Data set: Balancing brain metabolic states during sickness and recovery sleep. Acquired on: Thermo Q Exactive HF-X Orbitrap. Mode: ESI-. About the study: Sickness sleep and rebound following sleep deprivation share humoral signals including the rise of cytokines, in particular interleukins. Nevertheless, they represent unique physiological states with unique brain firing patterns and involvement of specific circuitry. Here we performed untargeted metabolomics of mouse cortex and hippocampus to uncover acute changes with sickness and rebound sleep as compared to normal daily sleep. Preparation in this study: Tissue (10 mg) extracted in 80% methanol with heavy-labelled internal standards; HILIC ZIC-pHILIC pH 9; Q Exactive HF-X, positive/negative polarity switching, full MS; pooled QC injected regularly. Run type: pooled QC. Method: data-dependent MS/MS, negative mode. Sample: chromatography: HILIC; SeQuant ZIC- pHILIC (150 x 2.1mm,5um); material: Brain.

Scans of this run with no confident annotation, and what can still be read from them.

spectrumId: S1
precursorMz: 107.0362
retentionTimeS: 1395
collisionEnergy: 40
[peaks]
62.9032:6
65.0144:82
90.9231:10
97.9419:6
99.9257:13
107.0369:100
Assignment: Ion C4H3N4-, likely [M-H]- of C4H4N4; structure open. The spectrum may be mixed.
Fragment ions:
- 107.0369 C4H3N4- precursor
- 65.0144 C3HN2- (loss of CH2N2)

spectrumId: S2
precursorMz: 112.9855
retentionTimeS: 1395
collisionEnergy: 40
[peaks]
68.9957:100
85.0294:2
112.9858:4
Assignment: Tentatively Trifluoroacetic acid, O=C(O)C(F)(F)F or a related isomer (C2HF3O2, [M-H]-). Class: Carboxylic acids and derivatives.
Fragment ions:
- 112.9858 C2F3O2- precursor
- 68.9957 CF3- (loss of CO2)
Chance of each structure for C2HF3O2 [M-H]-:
- Trifluoroacetic acid, O=C(O)C(F)(F)F 0.49
- none of these 0.51

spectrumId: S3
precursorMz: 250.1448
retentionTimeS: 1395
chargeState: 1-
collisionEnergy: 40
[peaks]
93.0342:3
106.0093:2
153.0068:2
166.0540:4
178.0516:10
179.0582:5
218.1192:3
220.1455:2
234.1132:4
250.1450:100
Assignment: Ion C14H20NO3-, likely [M-H]- of C14H21NO3; structure open.
Fragment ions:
- 250.1450 C14H20NO3- precursor
- 234.1132 C13H16NO3- (loss of CH4)
- 218.1192 C13H16NO2- (loss of CH4O)
- 179.0582 C9H9NO3-•
- 178.0516 C9H8NO3- (loss of C5H12)
- 93.0342 C6H5O-

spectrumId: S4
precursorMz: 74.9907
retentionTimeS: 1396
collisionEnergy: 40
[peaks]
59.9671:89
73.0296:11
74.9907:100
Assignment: Ion C2H3OS-, likely [M-H]- of C2H4OS; structure open. The spectrum may be mixed.
Chance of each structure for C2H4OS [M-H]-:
- Thioacetic acid, CC(=O)S 0.55
- none of these 0.45

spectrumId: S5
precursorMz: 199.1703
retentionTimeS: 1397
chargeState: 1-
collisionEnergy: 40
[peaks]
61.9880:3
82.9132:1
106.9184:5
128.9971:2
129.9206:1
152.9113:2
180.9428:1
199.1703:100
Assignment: Composition C12H23O2-; not identified further.

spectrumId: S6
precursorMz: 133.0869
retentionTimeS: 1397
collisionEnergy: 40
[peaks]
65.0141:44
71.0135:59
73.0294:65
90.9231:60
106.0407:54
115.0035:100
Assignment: Best ion formula, uncertain: C6H13O3-.

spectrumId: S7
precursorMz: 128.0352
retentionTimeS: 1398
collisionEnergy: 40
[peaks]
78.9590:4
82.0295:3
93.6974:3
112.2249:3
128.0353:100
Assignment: Composition C5H6NO3-; not identified further. This scan alone may not settle the call.

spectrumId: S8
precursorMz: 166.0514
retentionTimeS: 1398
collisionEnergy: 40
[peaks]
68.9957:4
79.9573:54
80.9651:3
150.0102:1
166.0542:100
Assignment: Ion C5H12NO3S-, likely [M-H]- of C5H13NO3S; structure open. Class: Organic sulfonic acids and derivatives.
Fragment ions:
- 166.0542 C5H12NO3S- precursor
- 80.9651 HO3S- (loss of C5H11N)
Chance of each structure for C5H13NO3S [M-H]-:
- 5-aminopentane-1-sulfonic acid, NCCCCCS(=O)(=O)O 0.05
- 2-(propylamino)ethanesulfonic acid, CCCNCCS(=O)(=O)O 0.05
- 2-methyl-1-(methylamino)propane-1-sulfonic acid, CNC(C(C)C)S(=O)(=O)O 0.04
- 3-amino-2-methylbutane-2-sulfonic acid, CC(N)C(C)(C)S(=O)(=O)O 0.04
- none of these 0.82
